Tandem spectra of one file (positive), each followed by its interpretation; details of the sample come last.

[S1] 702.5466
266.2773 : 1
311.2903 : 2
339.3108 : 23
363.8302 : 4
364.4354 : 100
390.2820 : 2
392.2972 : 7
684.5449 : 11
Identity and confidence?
Best ion formula, uncertain: C39H77NO7P+. A better scan would help confirm this. Some main peaks are unassigned, so the spectrum may be mixed. Retention 1320 s.

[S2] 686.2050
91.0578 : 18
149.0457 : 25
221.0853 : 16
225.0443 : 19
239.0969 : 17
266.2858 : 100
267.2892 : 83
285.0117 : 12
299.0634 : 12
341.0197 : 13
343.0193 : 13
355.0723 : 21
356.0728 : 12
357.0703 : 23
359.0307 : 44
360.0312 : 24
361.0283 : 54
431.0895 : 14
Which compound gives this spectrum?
Likely siloxane background ion. Retention 1321 s.

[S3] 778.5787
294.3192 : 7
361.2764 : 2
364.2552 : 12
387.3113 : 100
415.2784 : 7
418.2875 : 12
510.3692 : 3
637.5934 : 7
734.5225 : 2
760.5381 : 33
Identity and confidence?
Best ion formula, uncertain: C45H81NO7P+. Retention 1326 s.

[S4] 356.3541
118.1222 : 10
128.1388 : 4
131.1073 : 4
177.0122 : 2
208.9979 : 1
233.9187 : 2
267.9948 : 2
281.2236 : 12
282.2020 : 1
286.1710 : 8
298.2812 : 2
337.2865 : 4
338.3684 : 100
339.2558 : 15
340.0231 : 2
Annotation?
Best ion formula, uncertain: C22H46NO2+. Some main peaks are unassigned, so the spectrum may be mixed. Retention 1328 s.

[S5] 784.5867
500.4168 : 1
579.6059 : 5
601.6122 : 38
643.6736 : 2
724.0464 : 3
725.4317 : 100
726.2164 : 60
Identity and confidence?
Best ion formula, uncertain: C42H84NNaO8P+. A better scan would help confirm this. Some main peaks are unassigned, so the spectrum may be mixed. Retention 1328 s.

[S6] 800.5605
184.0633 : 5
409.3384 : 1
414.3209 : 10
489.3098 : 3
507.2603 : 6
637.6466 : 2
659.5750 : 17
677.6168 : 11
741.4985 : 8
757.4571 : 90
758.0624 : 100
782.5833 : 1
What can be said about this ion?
Best ion formula, uncertain: C45H80NNaO7P+. A better scan would help confirm this. Some main peaks are unassigned, so the spectrum may be mixed. Retention 1329 s.

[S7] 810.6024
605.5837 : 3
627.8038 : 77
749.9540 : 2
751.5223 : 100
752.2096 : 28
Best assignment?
The ion is C44H86NNaO8P+. A better scan would help confirm this. Some main peaks are unassigned, so the spectrum may be mixed. Retention 1331 s.

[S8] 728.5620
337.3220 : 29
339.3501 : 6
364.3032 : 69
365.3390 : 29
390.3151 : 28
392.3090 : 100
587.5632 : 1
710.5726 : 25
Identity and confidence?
Best ion formula, uncertain: C41H79NO7P+. A better scan would help confirm this. Retention 1338 s.

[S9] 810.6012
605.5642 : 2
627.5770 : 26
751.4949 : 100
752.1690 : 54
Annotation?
The ion is C44H86NNaO8P+. A better scan would help confirm this. Some main peaks are unassigned, so the spectrum may be mixed. Retention 1340 s.

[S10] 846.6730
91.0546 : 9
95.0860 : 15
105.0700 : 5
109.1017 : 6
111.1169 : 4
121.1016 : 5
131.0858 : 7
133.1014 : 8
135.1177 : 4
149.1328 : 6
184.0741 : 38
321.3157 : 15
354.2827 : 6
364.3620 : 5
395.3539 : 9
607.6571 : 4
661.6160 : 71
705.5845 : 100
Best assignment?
By mass alone: 149.1328 C11H17+, 133.1014 C10H13+, 131.0858 C10H11+, 109.1017 C8H13+, 95.0860 C7H11+, 91.0546 C7H7+. Retention 1341 s.

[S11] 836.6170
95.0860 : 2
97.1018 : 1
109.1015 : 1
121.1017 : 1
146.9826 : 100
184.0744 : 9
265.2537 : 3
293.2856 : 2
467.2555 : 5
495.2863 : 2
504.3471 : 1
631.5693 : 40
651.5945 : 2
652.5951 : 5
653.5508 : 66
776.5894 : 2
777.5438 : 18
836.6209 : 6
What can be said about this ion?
Ion C46H88NNaO8P+, likely [M+Na]+ of C46H88NO8P; structure open. Likely class: Glycerophospholipids. A better scan would help confirm this. Retention 1344 s.
Assigned peaks: 836.6209 C46H88NNaO8P+ precursor; 777.5438 C43H79NaO8P+; 631.5693 C41H75O4+; 467.2555 C23H41NaO6P+; 146.9826 C2H5NaO4P+

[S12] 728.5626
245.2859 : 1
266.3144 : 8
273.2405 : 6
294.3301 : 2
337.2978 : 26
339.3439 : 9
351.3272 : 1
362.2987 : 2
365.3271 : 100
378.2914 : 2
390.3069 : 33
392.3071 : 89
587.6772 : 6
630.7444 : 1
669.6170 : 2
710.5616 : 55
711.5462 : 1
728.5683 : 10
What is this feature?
The ion is C41H79NO7P+. A better scan would help confirm this. Retention 1347 s.

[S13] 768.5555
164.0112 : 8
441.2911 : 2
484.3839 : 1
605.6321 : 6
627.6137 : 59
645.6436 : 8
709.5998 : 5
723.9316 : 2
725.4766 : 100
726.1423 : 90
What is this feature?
The ion is C41H80NNaO8P+. A better scan would help confirm this. Some main peaks are unassigned, so the spectrum may be mixed. Retention 1349 s.

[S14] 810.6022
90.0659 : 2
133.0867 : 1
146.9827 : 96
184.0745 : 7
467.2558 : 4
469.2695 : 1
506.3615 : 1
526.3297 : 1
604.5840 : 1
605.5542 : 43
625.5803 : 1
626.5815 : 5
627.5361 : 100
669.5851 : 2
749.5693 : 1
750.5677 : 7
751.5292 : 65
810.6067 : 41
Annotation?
Likely the lipid PC 36:1 (C44H86NO8P, [M+Na]+). A better scan would help confirm this. Retention 1350 s.
Assigned peaks: 810.6067 C44H86NNaO8P+ precursor; 751.5292 C41H77NaO8P+; 605.5542 C39H73O4+; 146.9827 C2H5NaO4P+

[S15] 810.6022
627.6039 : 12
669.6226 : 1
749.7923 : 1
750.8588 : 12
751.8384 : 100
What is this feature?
Best ion formula, uncertain: C44H86NNaO8P+. A better scan would help confirm this. Some main peaks are unassigned, so the spectrum may be mixed. Retention 1350 s.

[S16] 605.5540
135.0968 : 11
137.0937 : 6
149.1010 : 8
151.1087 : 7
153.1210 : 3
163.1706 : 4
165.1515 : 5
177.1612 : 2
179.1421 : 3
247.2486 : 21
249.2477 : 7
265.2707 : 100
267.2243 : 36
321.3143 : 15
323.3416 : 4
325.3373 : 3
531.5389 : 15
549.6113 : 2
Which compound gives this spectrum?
Best ion formula, uncertain: C39H73O4+. A better scan would help confirm this. Some main peaks are unassigned, so the spectrum may be mixed. Retention 1351 s.

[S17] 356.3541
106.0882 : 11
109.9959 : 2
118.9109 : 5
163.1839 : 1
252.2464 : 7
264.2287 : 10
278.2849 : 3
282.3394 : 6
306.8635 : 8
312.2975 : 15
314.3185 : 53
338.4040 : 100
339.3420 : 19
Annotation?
The ion is C22H46NO2+. Some main peaks are unassigned, so the spectrum may be mixed. Retention 1355 s.

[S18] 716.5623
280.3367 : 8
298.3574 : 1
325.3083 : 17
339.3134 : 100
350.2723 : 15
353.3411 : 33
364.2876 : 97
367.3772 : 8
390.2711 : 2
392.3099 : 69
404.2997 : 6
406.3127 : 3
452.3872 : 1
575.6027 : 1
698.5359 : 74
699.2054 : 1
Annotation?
Best ion formula, uncertain: C40H79NO7P+. A better scan would help confirm this. Retention 1356 s.

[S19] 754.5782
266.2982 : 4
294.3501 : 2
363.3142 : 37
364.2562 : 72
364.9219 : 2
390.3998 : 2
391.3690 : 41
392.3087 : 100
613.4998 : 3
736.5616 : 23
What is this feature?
Best ion formula, uncertain: C43H81NO7P+. Retention 1358 s.
Assigned peaks: 363.3142 C23H41NO2+•

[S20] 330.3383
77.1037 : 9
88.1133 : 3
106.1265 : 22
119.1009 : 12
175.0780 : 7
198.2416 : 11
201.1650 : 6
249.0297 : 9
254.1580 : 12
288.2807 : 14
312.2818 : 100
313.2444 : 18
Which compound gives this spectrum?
Best ion formula, uncertain: C20H44NO2+. Some main peaks are unassigned, so the spectrum may be mixed. Retention 1359 s.

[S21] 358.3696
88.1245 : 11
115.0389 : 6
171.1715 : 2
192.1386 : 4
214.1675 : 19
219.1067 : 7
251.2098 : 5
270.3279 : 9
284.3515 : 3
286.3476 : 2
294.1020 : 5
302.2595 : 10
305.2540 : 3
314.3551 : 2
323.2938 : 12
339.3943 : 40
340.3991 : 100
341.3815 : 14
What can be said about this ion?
Best ion formula, uncertain: C22H48NO2+. Retention 1359 s.

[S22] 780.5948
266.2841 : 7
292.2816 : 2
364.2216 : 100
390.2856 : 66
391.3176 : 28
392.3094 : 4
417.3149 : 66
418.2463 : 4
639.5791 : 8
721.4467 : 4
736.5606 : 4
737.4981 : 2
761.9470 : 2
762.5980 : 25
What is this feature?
Tentatively the lipid PE O-40:5 (C45H82NO7P, [M+H]+). Retention 1363 s.
Assigned peaks: 417.3149 C23H46O4P+

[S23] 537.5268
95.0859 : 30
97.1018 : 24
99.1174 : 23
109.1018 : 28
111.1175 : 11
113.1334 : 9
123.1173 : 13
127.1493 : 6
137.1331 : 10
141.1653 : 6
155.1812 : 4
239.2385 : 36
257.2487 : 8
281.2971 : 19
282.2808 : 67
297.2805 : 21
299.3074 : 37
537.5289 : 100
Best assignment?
By mass alone: 137.1331 C10H17+, 127.1493 C9H19+, 123.1173 C9H15+, 113.1334 C8H17+, 111.1175 C8H15+, 109.1018 C8H13+, 99.1174 C7H15+, 97.1018 C7H13+, 95.0859 C7H11+. Retention 1363 s.

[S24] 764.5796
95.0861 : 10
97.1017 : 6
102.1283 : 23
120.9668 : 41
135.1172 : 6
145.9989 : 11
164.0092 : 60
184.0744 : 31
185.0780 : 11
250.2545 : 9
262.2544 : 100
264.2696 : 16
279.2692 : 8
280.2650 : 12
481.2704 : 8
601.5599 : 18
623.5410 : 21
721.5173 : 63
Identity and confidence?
By mass alone: 135.1172 C10H15+, 102.1283 C6H16N+, 97.1017 C7H13+, 95.0861 C7H11+. Retention 1365 s.

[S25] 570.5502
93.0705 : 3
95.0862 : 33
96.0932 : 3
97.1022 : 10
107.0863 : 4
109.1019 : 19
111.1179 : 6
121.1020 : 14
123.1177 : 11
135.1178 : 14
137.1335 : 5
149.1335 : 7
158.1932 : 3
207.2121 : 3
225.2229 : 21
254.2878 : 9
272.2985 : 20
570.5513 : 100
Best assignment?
Best ion formula, uncertain: C35H72NO4+. A better scan would help confirm this. Retention 1370 s.
Assigned peaks: 570.5513 C35H72NO4+ precursor; 225.2229 C15H29O+; 207.2121 C15H27+; 149.1335 C11H17+; 137.1335 C10H17+; 135.1178 C10H15+; 123.1177 C9H15+; 121.1020 C9H13+; 111.1179 C8H15+; 109.1019 C8H13+; 107.0863 C8H11+; 97.1022 C7H13+; 95.0862 C7H11+; 93.0705 C7H9+

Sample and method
Sample origin: Homo sapiens
Mass spectrometer: LTQ Orbitrap Velos
This injection: material: cells; treatment: viral protein NSP2 plasmid; strain: HEK293T; time: 48 h
Study: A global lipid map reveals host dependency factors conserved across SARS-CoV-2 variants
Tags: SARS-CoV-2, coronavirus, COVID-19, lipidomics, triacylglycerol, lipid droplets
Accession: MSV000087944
